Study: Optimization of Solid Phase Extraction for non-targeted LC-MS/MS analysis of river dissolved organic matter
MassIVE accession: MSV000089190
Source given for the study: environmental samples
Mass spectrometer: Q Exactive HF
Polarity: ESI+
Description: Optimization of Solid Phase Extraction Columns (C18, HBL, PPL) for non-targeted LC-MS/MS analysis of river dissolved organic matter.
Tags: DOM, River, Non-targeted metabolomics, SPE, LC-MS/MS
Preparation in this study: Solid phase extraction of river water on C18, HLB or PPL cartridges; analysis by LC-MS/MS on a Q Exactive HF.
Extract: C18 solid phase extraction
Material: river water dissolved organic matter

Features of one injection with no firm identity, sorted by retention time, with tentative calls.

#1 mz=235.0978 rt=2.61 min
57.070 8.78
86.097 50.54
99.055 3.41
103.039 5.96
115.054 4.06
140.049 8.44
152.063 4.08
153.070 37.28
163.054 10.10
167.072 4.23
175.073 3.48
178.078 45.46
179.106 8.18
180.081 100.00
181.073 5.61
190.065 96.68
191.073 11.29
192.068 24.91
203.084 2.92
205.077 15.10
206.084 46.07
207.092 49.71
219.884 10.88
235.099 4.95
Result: Likely formula C14H10N4 ([M+H]+, ion C14H11N4+).

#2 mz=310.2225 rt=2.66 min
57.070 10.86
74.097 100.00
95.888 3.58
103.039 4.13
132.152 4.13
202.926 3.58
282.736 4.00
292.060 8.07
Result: Ion formula probably C14H32NO6+. (p = 0.53).
Fragment ions: m/z 103.039 C4H7O3+ | m/z 74.097 C4H12N+ | m/z 57.070 C4H9+

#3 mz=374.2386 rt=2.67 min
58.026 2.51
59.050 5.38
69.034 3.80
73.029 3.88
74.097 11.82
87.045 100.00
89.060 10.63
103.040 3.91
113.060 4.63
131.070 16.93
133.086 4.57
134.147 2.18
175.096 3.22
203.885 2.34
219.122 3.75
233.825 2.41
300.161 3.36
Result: Ion formula probably C15H36NO9+. (p = 0.66).
Structure candidates for C15H32O9 [M+NH4]+, most likely first: COC(O)COCCOCCOCCOCCOCCOCCO 0.41 | other 0.59
Fragment ions: m/z 133.086 C6H13O3+ | m/z 131.070 C6H11O3+ | m/z 113.060 C6H9O2+ | m/z 89.060 C4H9O2+ | m/z 87.045 C4H7O2+ | m/z 59.050 C3H7O+

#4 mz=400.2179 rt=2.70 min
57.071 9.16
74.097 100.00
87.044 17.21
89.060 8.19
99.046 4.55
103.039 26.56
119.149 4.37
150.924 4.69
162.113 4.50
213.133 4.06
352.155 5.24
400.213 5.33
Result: Ion formula probably C16H34NO10+. The call may need more than this one scan. (p = 0.66).
Fragment ions: m/z 162.113 C7H16NO3+ | m/z 103.039 C4H7O3+ | m/z 89.060 C4H9O2+ | m/z 87.044 C4H7O2+ | m/z 57.071 C4H9+

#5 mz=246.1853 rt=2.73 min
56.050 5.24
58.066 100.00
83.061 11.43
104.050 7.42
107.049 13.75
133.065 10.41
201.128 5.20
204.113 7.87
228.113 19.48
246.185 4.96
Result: Likely Desvenlafaxine, CN(C)CC(c1ccc(O)cc1)C1(O)CCCCC1 (C16H25NO2, [M+H-H2O]+). Class: Organooxygen compounds. (p = 0.78).
Structure candidates, most likely first: Desvenlafaxine, CN(C)CC(c1ccc(O)cc1)C1(O)CCCCC1 as [M+H-H2O]+ 0.78 | 4-[1-(cyclohexen-1-yl)-2-(dimethylamino)ethyl]phenol, CN(C)CC(C1=CCCCC1)c1ccc(O)cc1 as [M+H]+ 0.07 | other 0.15
Fragment ions: m/z 246.185 C16H24NO+ (precursor) | m/z 201.128 C14H17O+ (C2H7N lost) | m/z 133.065 C9H9O+ (C7H15N lost) | m/z 107.049 C7H7O+ (C9H17N lost) | m/z 104.050 C7H6N+ (C9H18O lost) | m/z 58.066 C3H8N+ dimethyliminium | m/z 56.050 C3H6N+ (C13H18O lost)

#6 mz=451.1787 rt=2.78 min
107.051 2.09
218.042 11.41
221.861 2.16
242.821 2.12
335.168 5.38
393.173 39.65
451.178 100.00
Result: Candidate ion formulas, none certain: C17H32NaO12+ (score 0.28, explains 73%); C23H31O7S+ (score 0.09, explains 73%).

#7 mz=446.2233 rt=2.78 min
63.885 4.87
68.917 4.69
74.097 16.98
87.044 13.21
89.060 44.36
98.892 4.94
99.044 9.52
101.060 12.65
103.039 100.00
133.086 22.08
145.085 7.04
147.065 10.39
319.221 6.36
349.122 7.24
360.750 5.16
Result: Ion formula probably C17H36NO12+. (p = 0.68).
Fragment ions: m/z 147.065 C6H11O4+ | m/z 145.085 C7H13O3+ | m/z 133.086 C6H13O3+ | m/z 103.039 C4H7O3+ | m/z 101.060 C5H9O2+ | m/z 99.044 C5H7O2+ | m/z 89.060 C4H9O2+ | m/z 87.044 C4H7O2+

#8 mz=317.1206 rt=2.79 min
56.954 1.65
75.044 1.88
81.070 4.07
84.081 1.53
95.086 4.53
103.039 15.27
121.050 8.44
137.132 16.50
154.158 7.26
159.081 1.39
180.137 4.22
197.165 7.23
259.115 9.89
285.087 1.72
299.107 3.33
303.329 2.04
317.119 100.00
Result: Ion formula probably C12H22NaO8+. (p = 0.62).
Fragment ions: m/z 317.119 C12H22NaO8+ (precursor) | m/z 259.115 C10H20NaO6+ (C2H2O2 lost) | m/z 159.081 C11H11O+ (CH11NaO7 lost) | m/z 137.132 C10H17+ (C2H5NaO8 lost) | m/z 121.050 C4H9O4+ (C8H13NaO4 lost) | m/z 103.039 C4H7O3+ | m/z 95.086 C7H11+ | m/z 81.070 C6H9+ | m/z 75.044 C3H7O2+

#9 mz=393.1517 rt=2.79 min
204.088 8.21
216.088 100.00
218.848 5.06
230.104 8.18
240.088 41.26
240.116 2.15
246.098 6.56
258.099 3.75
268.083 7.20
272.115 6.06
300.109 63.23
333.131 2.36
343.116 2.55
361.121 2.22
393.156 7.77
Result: Tentatively COC(=O)NC(C(=O)OC)C(O)Cc1c(C)nc2n(C)c3nc[nH]c3c(=O)n12 (C16H20N6O6, [M+H]+). (p = 0.67).
Structure candidates for C16H20N6O6 [M+H]+, most likely first: COC(=O)NC(C(=O)OC)C(O)Cc1c(C)nc2n(C)c3nc[nH]c3c(=O)n12 0.67 | COC(=O)NC(CC(O)c1c(C)nc2n(C)c3nc[nH]c3c(=O)n12)C(=O)OC (in silico) 0.03 | other 0.30
Fragment ions: m/z 393.156 C16H21N6O6+ (precursor) | m/z 300.109 C14H14N5O3+ (C2H7NO3 lost) | m/z 272.115 C13H14N5O2+ (C3H7NO4 lost) | m/z 268.083 C13H10N5O2+ (C3H11NO4 lost) | m/z 240.088 C12H10N5O+ (C4H11NO5 lost) | m/z 230.104 C11H12N5O+ (C5H9NO5 lost) | m/z 216.088 C10H10N5O+ (C6H11NO5 lost) | m/z 204.088 C9H10N5O+ (C7H11NO5 lost)

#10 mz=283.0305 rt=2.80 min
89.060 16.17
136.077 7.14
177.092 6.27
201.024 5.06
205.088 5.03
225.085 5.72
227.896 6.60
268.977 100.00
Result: Reads as inorganic or metal-containing ion. This scan alone may not settle the call. (p = 0.78)

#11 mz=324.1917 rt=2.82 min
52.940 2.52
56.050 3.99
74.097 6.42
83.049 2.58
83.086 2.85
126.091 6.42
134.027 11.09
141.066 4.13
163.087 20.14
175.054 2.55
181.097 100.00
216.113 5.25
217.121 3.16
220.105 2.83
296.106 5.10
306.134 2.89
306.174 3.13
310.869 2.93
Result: Small ions: 126.091 C7H12NO+. Candidate ion formulas, none certain: C16H26N3O4+ (score 0.36, explains 48%).

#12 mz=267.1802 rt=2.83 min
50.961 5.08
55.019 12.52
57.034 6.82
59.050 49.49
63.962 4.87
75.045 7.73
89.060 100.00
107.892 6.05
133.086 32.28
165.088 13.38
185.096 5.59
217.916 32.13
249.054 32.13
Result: Likely formula C12H26O6 ([M+H]+, ion C12H27O6+). (p = 0.88).
Structure candidates for C12H26O6 [M+H]+, most likely first: COCCOCCOCCCOCCOCCO (in silico) 0.09 | 2,5,8,11,14,17-Hexaoxaoctadecane, COCCOCCOCCOCCOCCOC 0.08 | other 0.83
Fragment ions: m/z 133.086 C6H13O3+ (C6H14O3 lost) | m/z 89.060 C4H9O2+ (C8H18O4 lost) | m/z 75.045 C3H7O2+ (C9H20O4 lost) | m/z 59.050 C3H7O+ | m/z 57.034 C3H5O+ | m/z 55.019 C3H3O+

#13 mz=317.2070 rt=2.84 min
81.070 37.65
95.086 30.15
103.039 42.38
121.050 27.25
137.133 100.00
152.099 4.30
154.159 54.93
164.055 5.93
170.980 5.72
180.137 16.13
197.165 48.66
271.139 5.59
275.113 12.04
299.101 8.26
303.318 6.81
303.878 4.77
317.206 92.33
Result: Candidate ion formulas, none certain: C15H29N2O5+ (score 0.89, explains 70%). If right, neutral C15H28N2O5, [M+H]+. Assuming C15H29N2O5+: main product ions: 197.165 C11H21N2O+, 164.055 C5H10NO5+, 154.159 C10H20N+, 137.133 C10H17+, 121.050 C4H9O4+, 103.039 C4H7O3+, 95.086 C7H11+, 81.070 C6H9+.

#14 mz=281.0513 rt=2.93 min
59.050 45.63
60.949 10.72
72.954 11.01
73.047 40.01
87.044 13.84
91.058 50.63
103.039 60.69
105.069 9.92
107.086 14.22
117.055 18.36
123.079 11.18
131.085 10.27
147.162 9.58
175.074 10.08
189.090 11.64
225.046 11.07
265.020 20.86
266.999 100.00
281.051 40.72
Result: Small ions: 117.055 C5H9O3+, 103.039 C4H7O3+, 87.044 C4H7O2+.

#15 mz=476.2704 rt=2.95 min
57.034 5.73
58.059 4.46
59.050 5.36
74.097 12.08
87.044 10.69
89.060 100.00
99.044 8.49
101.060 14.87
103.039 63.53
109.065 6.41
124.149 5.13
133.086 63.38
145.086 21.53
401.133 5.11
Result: Likely formula C19H38O12 ([M+NH4]+, ion C19H42NO12+). (p = 0.85).
Fragment ions: m/z 145.086 C7H13O3+ | m/z 133.086 C6H13O3+ | m/z 109.065 C7H9O+ | m/z 103.039 C4H7O3+ | m/z 101.060 C5H9O2+ | m/z 99.044 C5H7O2+ | m/z 89.060 C4H9O2+ | m/z 87.044 C4H7O2+ | m/z 59.050 C3H7O+ | m/z 57.034 C3H5O+

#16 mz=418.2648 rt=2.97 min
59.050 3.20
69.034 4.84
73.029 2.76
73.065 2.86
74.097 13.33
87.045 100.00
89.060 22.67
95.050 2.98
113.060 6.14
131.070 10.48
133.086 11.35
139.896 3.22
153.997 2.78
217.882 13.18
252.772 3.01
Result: Ion formula probably C17H40NO10+. (p = 0.67).
Fragment ions: m/z 133.086 C6H13O3+ | m/z 131.070 C6H11O3+ | m/z 113.060 C6H9O2+ | m/z 89.060 C4H9O2+ | m/z 87.045 C4H7O2+ | m/z 69.034 C4H5O+

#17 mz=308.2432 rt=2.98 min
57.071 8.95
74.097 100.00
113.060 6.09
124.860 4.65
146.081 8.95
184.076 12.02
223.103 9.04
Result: Ion formula probably C15H34NO5+. (p = 0.81).
Fragment ions: m/z 146.081 C6H12NO3+ (C9H22O2 lost) | m/z 113.060 C6H9O2+ (C9H25NO3 lost) | m/z 74.097 C4H12N+ | m/z 57.071 C4H9+

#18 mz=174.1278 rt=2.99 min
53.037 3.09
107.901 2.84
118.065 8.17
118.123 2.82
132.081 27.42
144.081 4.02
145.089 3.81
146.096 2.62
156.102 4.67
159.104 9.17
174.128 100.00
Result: Tentatively 2,2,4-Trimethyl-1,2-dihydroquinoline, CC1=CC(C)(C)Nc2ccccc21 (C12H15N, [M+H]+). (p = 0.57).
Structure candidates for C12H15N [M+H]+, most likely first: 2,2,4-Trimethyl-1,2-dihydroquinoline, CC1=CC(C)(C)Nc2ccccc21 0.57 | 3-(2-methylpropyl)-1H-indole, CC(C)Cc1c[nH]c2ccccc12 0.07 | 3-butyl-1H-indole, CCCCc1c[nH]c2ccccc12 0.04 | other 0.32
Fragment ions: m/z 174.128 C12H16N+ (precursor) | m/z 159.104 C11H13N+• | m/z 146.096 C10H12N+ (C2H4 lost) | m/z 145.089 C10H11N+• | m/z 144.081 C10H10N+ (C2H6 lost) | m/z 132.081 C9H10N+ (C3H6 lost) | m/z 118.065 C8H8N+ (C4H8 lost)

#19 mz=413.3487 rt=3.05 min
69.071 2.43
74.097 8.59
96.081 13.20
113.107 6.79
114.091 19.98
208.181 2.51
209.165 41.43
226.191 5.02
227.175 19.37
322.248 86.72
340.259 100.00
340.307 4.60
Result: Candidate ion formulas, none certain: C22H45N4O3+ (score 0.66, explains 69%). If right, neutral C22H44N4O3, [M+H]+. Assuming C22H45N4O3+: peaks explained: 340.259 C18H34N3O3+, 227.175 C12H23N2O2+, 226.191 C12H24N3O+, 209.165 C12H21N2O+, 114.091 C6H12NO+, 113.107 C6H13N2+, 96.081 C6H10N+, 74.097 C4H12N+.
